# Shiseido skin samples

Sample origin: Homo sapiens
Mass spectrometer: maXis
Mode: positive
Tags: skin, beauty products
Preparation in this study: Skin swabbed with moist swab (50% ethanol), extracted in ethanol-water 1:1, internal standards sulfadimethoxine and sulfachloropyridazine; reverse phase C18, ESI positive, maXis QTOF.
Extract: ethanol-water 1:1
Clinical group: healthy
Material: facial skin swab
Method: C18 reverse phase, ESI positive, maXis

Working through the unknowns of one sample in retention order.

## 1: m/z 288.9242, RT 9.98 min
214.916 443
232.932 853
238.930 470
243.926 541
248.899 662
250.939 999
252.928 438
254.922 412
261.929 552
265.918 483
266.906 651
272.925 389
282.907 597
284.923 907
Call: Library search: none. No confident formula.

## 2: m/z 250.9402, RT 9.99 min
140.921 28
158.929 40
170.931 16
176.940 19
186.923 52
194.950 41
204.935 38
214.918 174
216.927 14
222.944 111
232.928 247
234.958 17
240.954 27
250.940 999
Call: Reads as inorganic or metal-containing ion.

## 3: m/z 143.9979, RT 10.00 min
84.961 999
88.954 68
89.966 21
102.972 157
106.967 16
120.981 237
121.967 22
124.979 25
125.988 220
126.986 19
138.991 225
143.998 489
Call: Reads as inorganic or metal-containing ion.

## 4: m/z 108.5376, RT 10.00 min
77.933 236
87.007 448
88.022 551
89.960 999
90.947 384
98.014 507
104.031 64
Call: Reads as inorganic or metal-containing ion. This scan alone may not settle the call.
